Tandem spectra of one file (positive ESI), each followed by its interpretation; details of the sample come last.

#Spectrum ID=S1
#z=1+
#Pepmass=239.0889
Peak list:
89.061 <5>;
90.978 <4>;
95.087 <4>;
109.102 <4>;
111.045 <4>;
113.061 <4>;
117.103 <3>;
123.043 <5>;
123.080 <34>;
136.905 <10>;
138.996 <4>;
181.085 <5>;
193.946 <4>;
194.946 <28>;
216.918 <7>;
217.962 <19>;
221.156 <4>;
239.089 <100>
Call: Ion formula C10H16NaO5+; adduct and structure open. This ion alone may not settle the call. Eluted at 3.1 min.

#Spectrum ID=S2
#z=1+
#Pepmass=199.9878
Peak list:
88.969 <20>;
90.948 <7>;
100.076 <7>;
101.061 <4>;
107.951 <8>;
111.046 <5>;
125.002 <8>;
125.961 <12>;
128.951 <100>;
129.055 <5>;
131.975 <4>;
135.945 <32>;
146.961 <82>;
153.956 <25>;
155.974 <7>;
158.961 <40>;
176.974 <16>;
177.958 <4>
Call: Reads as inorganic or metal-containing ion. Confidence 0.80. Eluted at 3.2 min.

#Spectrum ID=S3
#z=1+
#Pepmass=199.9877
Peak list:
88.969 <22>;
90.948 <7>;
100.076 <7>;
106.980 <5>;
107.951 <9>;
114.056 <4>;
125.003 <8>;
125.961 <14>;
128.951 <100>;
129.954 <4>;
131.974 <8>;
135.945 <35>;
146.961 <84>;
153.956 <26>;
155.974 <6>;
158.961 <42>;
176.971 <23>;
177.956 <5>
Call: Reads as inorganic or metal-containing ion. Confidence 0.80. Eluted at 3.1 min.

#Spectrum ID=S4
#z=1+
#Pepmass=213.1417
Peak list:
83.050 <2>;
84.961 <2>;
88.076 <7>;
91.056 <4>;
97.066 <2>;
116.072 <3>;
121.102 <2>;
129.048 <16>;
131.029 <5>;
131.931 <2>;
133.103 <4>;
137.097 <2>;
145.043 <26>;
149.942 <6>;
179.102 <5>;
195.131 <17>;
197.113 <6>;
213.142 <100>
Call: Precursor loses H2O to 195.131. Fragments with one fitting formula: 121.102 C9H13+. Eluted at 3.1 min.

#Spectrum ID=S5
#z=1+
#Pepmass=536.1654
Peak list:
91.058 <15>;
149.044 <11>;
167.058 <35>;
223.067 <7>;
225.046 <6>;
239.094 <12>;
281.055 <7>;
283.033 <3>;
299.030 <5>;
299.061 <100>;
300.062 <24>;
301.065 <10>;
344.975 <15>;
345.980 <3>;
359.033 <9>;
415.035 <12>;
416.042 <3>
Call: Reads as siloxane background ion. Confidence 0.95. Eluted at 3.1 min.

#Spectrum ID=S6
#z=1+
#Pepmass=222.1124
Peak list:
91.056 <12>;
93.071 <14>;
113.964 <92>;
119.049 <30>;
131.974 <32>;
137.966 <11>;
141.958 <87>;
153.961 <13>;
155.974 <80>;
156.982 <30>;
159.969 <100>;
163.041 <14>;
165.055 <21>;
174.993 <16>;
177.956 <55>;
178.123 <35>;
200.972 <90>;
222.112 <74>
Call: Ion formula C12H16NO3+; adduct and structure open. This scan alone may not settle the call. Much of the strong signal is not assigned to this ion. Eluted at 3.1 min.

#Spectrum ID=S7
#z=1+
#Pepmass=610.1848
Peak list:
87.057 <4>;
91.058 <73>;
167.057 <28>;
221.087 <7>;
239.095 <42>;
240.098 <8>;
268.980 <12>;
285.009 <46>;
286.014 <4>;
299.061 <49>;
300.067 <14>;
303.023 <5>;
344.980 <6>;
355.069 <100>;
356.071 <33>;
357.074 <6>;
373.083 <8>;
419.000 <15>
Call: Reads as siloxane background ion. Confidence 0.95. Eluted at 3.1 min.

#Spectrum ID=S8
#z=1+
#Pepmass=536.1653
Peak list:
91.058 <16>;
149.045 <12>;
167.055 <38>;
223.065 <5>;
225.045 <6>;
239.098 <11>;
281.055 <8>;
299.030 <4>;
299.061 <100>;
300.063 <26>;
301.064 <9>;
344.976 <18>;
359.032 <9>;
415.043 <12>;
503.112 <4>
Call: Reads as siloxane background ion. Confidence 0.95. Eluted at 3.2 min.

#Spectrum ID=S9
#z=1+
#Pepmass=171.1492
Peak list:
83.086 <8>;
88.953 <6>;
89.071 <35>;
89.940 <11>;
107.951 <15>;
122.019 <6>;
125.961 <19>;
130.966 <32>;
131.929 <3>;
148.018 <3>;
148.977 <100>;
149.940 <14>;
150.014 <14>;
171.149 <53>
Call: Ion formula C9H19N2O+; adduct and structure open. This scan alone may not settle the call. Much of the strong signal is not assigned to this ion. Eluted at 3.2 min.

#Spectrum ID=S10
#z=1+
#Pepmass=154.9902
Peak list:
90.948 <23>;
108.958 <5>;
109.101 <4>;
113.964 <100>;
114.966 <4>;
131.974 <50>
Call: Reads as inorganic or metal-containing ion. Confidence 0.80. Eluted at 3.1 min.

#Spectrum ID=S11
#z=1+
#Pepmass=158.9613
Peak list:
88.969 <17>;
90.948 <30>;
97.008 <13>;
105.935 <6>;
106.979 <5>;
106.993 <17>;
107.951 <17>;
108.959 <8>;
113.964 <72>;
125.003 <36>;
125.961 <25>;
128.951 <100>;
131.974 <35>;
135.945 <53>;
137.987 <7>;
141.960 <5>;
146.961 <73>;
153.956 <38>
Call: Reads as inorganic or metal-containing ion. Confidence 0.80. Eluted at 3.1 min.

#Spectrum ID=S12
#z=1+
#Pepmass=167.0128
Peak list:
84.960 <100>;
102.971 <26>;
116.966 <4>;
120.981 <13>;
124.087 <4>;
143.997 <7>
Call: Reads as inorganic or metal-containing ion. Confidence 0.80. Eluted at 3.1 min.

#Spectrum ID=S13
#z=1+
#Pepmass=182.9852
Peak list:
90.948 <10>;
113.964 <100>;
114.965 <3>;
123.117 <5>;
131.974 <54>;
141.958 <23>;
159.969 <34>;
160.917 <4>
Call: Reads as inorganic or metal-containing ion. Confidence 0.80. Eluted at 3.1 min.

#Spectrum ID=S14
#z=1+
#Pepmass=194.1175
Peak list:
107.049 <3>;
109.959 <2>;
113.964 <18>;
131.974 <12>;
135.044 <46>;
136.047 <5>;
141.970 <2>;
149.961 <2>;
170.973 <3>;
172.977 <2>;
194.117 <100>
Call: Ion formula probably C11H16NO2+. Confidence 0.85. Eluted at 3.1 min.
Possible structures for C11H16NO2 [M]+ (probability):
  (4-carboxyphenyl)methyl-trimethylazanium, C[N+](C)(C)Cc1ccc(C(=O)O)cc1 (0.12)
  something else (0.88)
Fragment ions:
  194.117 C11H16NO2+ (precursor)
  135.044 C8H7O2+ loss of C3H9N
  107.049 C7H7O+ loss of C4H9NO

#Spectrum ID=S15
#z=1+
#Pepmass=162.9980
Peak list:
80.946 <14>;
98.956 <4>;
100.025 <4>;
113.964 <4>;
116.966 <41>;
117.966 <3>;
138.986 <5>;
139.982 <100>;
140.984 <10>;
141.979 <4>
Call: Reads as inorganic or metal-containing ion. Confidence 0.80. Eluted at 3.1 min.

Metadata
Listed for the study as a whole: Homo sapiens, environmental samples
Mass spectrometer: Orbitrap (Q-Exactive)
Preparation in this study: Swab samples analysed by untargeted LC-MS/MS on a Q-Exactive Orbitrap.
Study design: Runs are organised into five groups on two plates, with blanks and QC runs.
Sample metadata: material: swab
Accession: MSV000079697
